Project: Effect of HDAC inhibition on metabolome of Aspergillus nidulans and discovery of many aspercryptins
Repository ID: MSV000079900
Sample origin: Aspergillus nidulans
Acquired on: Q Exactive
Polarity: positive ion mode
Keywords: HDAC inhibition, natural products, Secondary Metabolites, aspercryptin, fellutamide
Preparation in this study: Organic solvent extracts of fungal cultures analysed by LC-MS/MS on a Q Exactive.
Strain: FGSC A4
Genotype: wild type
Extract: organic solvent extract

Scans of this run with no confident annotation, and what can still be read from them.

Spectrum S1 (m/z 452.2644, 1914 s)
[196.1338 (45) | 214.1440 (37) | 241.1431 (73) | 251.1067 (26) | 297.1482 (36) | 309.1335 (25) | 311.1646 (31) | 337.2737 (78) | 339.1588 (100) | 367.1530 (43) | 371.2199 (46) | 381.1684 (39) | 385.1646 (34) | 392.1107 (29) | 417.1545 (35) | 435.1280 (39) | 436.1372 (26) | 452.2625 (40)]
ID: Tentative composition C24H38NO7+.

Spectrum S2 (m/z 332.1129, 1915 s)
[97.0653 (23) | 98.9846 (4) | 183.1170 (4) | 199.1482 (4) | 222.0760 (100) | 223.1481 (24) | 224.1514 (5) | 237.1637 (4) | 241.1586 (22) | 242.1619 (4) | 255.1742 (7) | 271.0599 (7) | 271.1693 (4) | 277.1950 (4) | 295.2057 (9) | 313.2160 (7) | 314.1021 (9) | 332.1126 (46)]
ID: Ion C17H18NO6+, likely [M+H]+ of C17H17NO6; structure open. (p = 0.82).
Assigned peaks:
  97.0653 C6H9O+
  222.0760 C11H12NO4+ (loss of C6H6O2)
  271.0599 C15H11O5+ (loss of C2H7NO)
  314.1021 C17H16NO5+ (loss of H2O)
  332.1126 C17H18NO6+ precursor

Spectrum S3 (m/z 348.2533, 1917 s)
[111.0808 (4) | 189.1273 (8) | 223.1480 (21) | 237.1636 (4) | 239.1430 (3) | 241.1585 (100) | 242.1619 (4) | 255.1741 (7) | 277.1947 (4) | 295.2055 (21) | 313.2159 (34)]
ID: Ion C21H34NO3+, likely [M+NH4]+ of C21H30O3; structure open. Much of the strong signal is not assigned to this ion.

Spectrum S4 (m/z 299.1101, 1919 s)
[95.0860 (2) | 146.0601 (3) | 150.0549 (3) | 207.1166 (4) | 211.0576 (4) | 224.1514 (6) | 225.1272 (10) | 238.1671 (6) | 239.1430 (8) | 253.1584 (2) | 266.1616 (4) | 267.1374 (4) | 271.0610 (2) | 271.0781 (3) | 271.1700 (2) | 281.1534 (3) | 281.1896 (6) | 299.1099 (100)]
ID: Reads as calcium adduct ion (CaC12H23N2O2S+). (p = 0.53)

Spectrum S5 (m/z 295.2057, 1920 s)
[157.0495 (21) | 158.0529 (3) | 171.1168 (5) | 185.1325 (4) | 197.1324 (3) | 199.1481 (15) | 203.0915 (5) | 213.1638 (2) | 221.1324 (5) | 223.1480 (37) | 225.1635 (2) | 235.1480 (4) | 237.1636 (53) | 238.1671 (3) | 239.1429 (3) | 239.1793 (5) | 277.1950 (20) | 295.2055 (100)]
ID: Tentative composition C21H27O+. (p = 0.82).
Ranked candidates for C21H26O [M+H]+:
  CC1CC=C2C3=C(CCC21C)C1(C)CCC(=O)C=C1C1CC31, p=0.18
  CC1CC=C2C3=C(CCC21)C1(C)CCC(=O)C=C1C1(CC1)C3, p=0.07
  something else, p=0.75
Assigned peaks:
  171.1168 C13H15+ (loss of C8H12O)
  185.1325 C14H17+ (loss of C7H10O)
  197.1324 C15H17+ (loss of C6H10O)
  199.1481 C15H19+ (loss of C6H8O)
  213.1638 C16H21+ (loss of C5H6O)
  221.1324 C17H17+ (loss of C4H10O)
  223.1480 C17H19+ (loss of C4H8O)
  225.1635 C17H21+ (loss of C4H6O)
  235.1480 C18H19+ (loss of C3H8O)
  237.1636 C18H21+ (loss of C3H6O)
  239.1429 C17H19O+ (loss of C4H8)
  239.1793 C18H23+ (loss of C3H4O)
  277.1950 C21H25+ (loss of H2O)
  295.2055 C21H27O+ precursor

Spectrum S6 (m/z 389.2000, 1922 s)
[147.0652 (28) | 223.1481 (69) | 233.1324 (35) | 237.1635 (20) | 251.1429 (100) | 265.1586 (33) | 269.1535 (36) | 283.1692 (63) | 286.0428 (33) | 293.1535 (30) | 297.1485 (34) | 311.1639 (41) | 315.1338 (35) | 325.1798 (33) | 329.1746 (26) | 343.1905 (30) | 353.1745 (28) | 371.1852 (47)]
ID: No confident match or formula.

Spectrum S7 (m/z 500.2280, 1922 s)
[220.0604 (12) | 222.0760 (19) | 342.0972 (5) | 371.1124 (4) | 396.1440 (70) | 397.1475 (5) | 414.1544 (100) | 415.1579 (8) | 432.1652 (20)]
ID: Ion C27H34NO8+, likely [M+H]+ of C27H33NO8; structure open. (p = 0.72).
Assigned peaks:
  220.0604 C11H10NO4+
  222.0760 C11H12NO4+
  342.0972 C18H16NO6+ (loss of C9H18O2)
  371.1124 C20H19O7+ (loss of C7H15NO)
  396.1440 C22H22NO6+ (loss of C5H12O2)
  414.1544 C22H24NO7+ (loss of C5H10O)
  432.1652 C22H26NO8+ (loss of C5H8)

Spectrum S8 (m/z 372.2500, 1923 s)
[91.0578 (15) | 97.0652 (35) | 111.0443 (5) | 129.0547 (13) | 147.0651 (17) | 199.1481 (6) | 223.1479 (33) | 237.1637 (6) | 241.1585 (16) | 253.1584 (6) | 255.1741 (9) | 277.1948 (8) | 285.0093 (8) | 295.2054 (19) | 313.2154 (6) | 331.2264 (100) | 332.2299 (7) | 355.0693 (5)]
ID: Low-mass fragments fit 129.0547 C6H9O3+, 111.0443 C6H7O2+, 97.0652 C6H9O+.

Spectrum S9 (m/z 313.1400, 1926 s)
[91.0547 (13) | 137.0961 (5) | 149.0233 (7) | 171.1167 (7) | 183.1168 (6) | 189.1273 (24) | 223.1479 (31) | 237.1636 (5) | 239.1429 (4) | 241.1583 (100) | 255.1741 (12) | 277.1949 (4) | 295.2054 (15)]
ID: Low-mass fragments fit 171.1167 C13H15+, 91.0547 C7H7+.

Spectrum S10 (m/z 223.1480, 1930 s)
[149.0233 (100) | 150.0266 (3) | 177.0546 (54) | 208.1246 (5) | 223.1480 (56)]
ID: Tentative composition C17H19+. The call may need more than this one scan. Much of the strong signal is not assigned to this ion.

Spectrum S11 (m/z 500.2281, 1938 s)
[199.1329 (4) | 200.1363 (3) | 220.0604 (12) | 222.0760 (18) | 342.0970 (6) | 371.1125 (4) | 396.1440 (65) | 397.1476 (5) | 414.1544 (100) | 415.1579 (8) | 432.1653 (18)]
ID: Ion C27H34NO8+, likely [M+H]+ of C27H33NO8; structure open. (p = 0.72).
Assigned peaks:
  220.0604 C11H10NO4+
  222.0760 C11H12NO4+
  342.0970 C18H16NO6+ (loss of C9H18O2)
  396.1440 C22H22NO6+ (loss of C5H12O2)
  414.1544 C22H24NO7+ (loss of C5H10O)
  432.1653 C22H26NO8+ (loss of C5H8)

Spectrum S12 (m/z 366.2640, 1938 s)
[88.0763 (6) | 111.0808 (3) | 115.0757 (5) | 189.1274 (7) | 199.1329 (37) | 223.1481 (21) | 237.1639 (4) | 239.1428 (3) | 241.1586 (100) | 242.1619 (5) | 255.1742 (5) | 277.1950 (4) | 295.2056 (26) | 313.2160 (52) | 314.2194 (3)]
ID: Ion C21H36NO4+, likely [M+NH4]+ of C21H32O4; structure open. Much of the strong signal is not assigned to this ion.

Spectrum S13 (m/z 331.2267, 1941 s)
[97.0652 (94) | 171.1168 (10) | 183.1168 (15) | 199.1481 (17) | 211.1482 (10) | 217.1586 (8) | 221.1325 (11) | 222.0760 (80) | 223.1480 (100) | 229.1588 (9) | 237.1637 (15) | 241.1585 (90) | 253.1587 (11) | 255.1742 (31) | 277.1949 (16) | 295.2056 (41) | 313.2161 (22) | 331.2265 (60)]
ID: The ion is C21H31O3+. Likely class: Steroids and steroid derivatives. (p = 0.98).
Assigned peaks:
  97.0652 C6H9O+
  171.1168 C13H15+ (loss of C8H16O3)
  183.1168 C14H15+ (loss of C7H16O3)
  199.1481 C15H19+ (loss of C6H12O3)
  211.1482 C16H19+ (loss of C5H12O3)
  217.1586 C15H21O+ (loss of C6H10O2)
  229.1588 C16H21O+ (loss of C5H10O2)
  237.1637 C18H21+ (loss of C3H10O3)
  241.1585 C17H21O+ (loss of C4H10O2)
  253.1587 C18H21O+ (loss of C3H10O2)
  255.1742 C18H23O+ (loss of C3H8O2)
  277.1949 C21H25+ (loss of 3 H2O)
  295.2056 C21H27O+ (loss of 2 H2O)
  313.2161 C21H29O2+ (loss of H2O)
  331.2265 C21H31O3+ precursor

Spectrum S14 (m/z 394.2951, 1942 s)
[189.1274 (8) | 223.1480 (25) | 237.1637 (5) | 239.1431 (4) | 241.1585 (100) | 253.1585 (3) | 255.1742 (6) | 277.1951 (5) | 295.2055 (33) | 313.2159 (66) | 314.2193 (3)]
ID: Ion C23H40NO4+, likely [M+NH4]+ of C23H36O4; structure open. Much of the strong signal is not assigned to this ion.

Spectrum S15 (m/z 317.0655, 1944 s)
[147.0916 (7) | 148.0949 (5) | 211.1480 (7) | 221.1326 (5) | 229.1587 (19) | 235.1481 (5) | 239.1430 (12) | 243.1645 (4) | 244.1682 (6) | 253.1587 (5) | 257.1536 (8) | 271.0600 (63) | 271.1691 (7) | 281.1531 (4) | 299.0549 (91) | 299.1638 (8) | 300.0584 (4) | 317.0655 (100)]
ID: Mass differences fit H2O to 299.0549, CH2O2 to 271.0600. Tentative formulas, best first: C16H13O7+ 0.81. If right, neutral C16H12O7, [M+H]+. Under C16H13O7+: fragments: 299.0549 C16H11O6+, 271.0600 C15H11O5+.
